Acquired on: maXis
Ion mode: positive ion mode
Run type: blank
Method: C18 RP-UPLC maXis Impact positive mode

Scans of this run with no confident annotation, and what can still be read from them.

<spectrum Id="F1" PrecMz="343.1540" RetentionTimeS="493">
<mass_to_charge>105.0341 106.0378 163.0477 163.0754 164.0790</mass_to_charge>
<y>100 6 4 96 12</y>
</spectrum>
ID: Tentatively Di(propylene glycol) dibenzoate, CC(COCC(C)OC(=O)c1ccccc1)OC(=O)c1ccccc1 (C20H22O5, [M+H]+). Class: Benzene and substituted derivatives. Estimated probability 0.61.
Peak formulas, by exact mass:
163.0754 = C10H11O2+
105.0341 = C7H5O+
Structure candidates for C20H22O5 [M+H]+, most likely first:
Di(propylene glycol) dibenzoate, CC(COCC(C)OC(=O)c1ccccc1)OC(=O)c1ccccc1, p=0.61
2-(2-benzoyloxypropoxy)propyl benzoate, CC(COC(=O)c1ccccc1)OCC(C)OC(=O)c1ccccc1, p=0.11
3-(3-benzoyloxypropoxy)propyl benzoate, O=C(OCCCOCCCOC(=O)c1ccccc1)c1ccccc1, p=0.10
2-(1-benzoyloxypropan-2-yloxy)propyl benzoate, CC(COC(=O)c1ccccc1)OC(C)COC(=O)c1ccccc1, p=0.09
none of these, p=0.09

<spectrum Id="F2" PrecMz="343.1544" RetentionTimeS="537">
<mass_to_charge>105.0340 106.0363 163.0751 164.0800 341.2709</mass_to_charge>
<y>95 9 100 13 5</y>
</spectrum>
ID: Tentatively Di(propylene glycol) dibenzoate, CC(COCC(C)OC(=O)c1ccccc1)OC(=O)c1ccccc1 (C20H22O5, [M+H]+). Estimated probability 0.61.
Peak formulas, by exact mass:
163.0751 = C10H11O2+
105.0340 = C7H5O+
Structure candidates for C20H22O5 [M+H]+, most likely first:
Di(propylene glycol) dibenzoate, CC(COCC(C)OC(=O)c1ccccc1)OC(=O)c1ccccc1, p=0.61
2-(2-benzoyloxypropoxy)propyl benzoate, CC(COC(=O)c1ccccc1)OCC(C)OC(=O)c1ccccc1, p=0.11
3-(3-benzoyloxypropoxy)propyl benzoate, O=C(OCCCOCCCOC(=O)c1ccccc1)c1ccccc1, p=0.10
2-(1-benzoyloxypropan-2-yloxy)propyl benzoate, CC(COC(=O)c1ccccc1)OC(C)COC(=O)c1ccccc1, p=0.09
none of these, p=0.09

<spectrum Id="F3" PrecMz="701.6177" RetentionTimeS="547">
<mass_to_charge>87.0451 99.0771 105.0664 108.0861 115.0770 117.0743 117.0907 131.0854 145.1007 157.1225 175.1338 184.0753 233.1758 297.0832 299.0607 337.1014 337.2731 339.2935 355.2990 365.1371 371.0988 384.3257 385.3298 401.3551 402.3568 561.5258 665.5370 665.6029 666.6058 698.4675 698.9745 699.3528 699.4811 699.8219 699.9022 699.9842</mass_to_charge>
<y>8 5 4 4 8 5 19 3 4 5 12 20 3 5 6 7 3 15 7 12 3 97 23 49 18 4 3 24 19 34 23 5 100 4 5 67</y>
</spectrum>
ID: Tentative composition C44H81N2O4+. Estimated probability 0.64.
Peak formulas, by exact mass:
665.6029 = C44H77N2O2+
401.3551 = C26H45N2O+
384.3257 = C26H42NO+
184.0753 = C12H10NO+
175.1338 = C9H19O3+
157.1225 = C9H17O2+
145.1007 = C11H13+
117.0907 = C6H13O2+
115.0770 = C6H11O2+
105.0664 = C3H9N2O2+
87.0451 = C4H7O2+
Structure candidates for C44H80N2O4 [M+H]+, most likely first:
CCCCCCC(O)CCCCCCCCCCC(=O)NCc1cccc(CNC(=O)CCCCCCCCCCC(O)CCCCCC)c1, p=0.30
CCCCCCC(O)CCCCCCCCCCC(=O)NCc1ccc(CNC(=O)CCCCCCCCCCC(O)CCCCCC)cc1, p=0.04
none of these, p=0.66

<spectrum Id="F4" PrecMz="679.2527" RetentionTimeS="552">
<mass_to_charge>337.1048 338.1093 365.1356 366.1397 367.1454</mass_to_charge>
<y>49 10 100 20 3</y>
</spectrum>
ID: Candidate ion formulas, none certain: C40H39O10+ (85% of fragment height).

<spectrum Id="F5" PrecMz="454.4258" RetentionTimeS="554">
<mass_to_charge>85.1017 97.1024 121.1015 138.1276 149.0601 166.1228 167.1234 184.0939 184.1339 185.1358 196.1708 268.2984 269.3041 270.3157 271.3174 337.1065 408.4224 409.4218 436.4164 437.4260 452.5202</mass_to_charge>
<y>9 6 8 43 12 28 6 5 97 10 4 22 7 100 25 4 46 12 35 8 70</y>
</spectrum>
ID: [M+H]+ of C28H55NO3; a weak lead is 10-(octadecylamino)-10-oxodecanoic acid, CCCCCCCCCCCCCCCCCCNC(=O)CCCCCCCCC(=O)O or something close to it. Class: Fatty Acyls. Estimated probability 0.66.
Peak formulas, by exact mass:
436.4164 = C28H54NO2+
408.4224 = C27H54NO+
270.3157 = C18H40N+
268.2984 = C18H38N+
196.1708 = C12H22NO+
184.1339 = C10H18NO2+
166.1228 = C10H16NO+
138.1276 = C9H16N+
121.1015 = C9H13+
97.1024 = C7H13+
85.1017 = C6H13+
Structure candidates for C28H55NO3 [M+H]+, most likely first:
10-(octadecylamino)-10-oxodecanoic acid, CCCCCCCCCCCCCCCCCCNC(=O)CCCCCCCCC(=O)O, p=0.66
none of these, p=0.34

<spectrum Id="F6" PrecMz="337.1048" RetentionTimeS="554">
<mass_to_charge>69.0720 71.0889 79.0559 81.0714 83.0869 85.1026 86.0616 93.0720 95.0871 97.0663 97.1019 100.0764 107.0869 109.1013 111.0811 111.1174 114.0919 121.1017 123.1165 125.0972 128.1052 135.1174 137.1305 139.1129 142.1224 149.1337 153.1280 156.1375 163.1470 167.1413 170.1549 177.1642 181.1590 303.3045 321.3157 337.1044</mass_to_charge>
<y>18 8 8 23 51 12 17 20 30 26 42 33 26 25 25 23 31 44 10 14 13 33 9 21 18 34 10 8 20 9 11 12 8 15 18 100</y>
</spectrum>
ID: Tentative composition C18H18NaO5+. This scan alone may not settle the call.

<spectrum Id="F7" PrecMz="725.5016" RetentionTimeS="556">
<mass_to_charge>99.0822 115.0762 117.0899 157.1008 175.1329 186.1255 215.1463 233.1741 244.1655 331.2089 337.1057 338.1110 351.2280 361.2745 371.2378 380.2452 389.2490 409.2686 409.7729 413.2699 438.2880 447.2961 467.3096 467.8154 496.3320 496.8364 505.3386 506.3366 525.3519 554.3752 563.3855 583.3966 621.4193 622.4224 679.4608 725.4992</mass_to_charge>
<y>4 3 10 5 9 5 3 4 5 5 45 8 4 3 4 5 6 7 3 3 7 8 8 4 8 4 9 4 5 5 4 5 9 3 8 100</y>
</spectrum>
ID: Neutral losses: C2H6O to 679.4608. Low-mass fragments fit 99.0822 C6H11O+.

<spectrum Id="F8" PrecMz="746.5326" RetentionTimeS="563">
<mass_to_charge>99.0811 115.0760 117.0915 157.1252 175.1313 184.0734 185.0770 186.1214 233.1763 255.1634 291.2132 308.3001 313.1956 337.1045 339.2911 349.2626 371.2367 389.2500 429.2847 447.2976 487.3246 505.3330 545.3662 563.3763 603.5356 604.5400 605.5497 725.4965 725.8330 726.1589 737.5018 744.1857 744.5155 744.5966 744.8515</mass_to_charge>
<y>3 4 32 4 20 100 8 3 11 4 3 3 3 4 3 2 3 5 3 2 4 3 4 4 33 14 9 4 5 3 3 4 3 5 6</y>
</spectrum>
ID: Candidate ion formulas, none certain: C40H77NO9P+ (82% of fragment height).

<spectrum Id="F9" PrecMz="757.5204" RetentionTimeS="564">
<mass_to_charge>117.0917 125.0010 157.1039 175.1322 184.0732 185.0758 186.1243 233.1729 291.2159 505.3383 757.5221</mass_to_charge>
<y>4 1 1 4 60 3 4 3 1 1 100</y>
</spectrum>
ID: Tentative composition C42H75N2NaO6P+. Another ion of the same compound would help confirm this. Estimated probability 0.78.
Peak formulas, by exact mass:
757.5221 = C42H75N2NaO6P+ precursor
186.1243 = C11H17NNa+
175.1322 = C9H19O3+
117.0917 = C6H13O2+

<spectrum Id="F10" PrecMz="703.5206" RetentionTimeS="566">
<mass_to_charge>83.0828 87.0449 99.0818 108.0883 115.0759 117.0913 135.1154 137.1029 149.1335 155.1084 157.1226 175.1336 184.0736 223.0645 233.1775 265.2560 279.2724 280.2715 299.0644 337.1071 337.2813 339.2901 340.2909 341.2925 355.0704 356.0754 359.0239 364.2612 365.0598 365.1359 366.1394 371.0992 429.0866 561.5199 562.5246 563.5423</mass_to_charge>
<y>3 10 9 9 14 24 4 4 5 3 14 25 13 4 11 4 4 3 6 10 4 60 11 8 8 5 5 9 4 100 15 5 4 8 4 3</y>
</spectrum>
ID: Low-mass fragments fit 149.1335 C11H17+, 87.0449 C4H7O2+.

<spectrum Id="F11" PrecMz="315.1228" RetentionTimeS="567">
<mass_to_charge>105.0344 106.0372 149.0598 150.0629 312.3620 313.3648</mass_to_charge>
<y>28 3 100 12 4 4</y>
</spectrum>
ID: Likely Diethylene glycol dibenzoate, O=C(OCCOCCOC(=O)c1ccccc1)c1ccccc1 or a close isomer (C18H18O5, [M+H]+). Estimated probability 0.89.
Peak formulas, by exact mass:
149.0598 = C9H9O2+
105.0344 = C7H5O+
Structure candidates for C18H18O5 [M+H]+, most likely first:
Diethylene glycol dibenzoate, O=C(OCCOCCOC(=O)c1ccccc1)c1ccccc1, p=0.42
none of these, p=0.58

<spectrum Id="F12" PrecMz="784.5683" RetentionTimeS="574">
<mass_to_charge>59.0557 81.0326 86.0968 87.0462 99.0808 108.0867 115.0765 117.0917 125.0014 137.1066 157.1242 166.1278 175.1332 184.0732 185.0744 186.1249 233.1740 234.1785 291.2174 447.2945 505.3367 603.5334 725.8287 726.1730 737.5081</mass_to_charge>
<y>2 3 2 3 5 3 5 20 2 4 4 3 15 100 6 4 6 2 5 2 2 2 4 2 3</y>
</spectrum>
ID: [M]+ of C44H83NO6PS; a weak lead is arachidonoyl monothiophosphatidylcholine, CCCCCC=CCC=CCC=CCC=CCCCC(=O)SC(COCCCCCCCCCCCCCCCC)COP(=O)(O)OCC[N+](C)(C)C or something close to it. This scan alone may not settle the call. Estimated probability 0.62.
Peak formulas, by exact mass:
184.0732 = C5H15NO4P+
175.1332 = C9H19O3+
117.0917 = C6H13O2+
115.0765 = C6H11O2+
99.0808 = C6H11O+
Structure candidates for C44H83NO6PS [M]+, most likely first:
arachidonoyl monothiophosphatidylcholine, CCCCCC=CCC=CCC=CCC=CCCCC(=O)SC(COCCCCCCCCCCCCCCCC)COP(=O)(O)OCC[N+](C)(C)C, p=0.31
none of these, p=0.69

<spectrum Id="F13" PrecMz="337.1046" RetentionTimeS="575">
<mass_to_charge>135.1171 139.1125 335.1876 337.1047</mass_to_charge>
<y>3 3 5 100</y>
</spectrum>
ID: Tentative composition C18H18NaO5+. This scan alone may not settle the call.

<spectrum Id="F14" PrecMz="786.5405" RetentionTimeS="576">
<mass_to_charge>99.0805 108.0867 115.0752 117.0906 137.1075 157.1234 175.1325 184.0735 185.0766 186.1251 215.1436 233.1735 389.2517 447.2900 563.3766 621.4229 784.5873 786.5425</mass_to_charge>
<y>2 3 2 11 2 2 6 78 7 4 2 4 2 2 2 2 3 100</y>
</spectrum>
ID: Tentative composition C44H78NNaO7P+. Another ion of the same compound would help confirm this. Estimated probability 0.77.
Peak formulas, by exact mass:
786.5425 = C44H78NNaO7P+ precursor
233.1735 = C12H25O4+
186.1251 = C11H17NNa+
175.1325 = C9H19O3+
117.0906 = C6H13O2+

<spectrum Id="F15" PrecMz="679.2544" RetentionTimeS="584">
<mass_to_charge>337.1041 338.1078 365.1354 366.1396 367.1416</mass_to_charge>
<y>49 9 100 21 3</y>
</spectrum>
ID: Candidate ion formulas, none certain: C40H39O10+ (100% of fragment height).
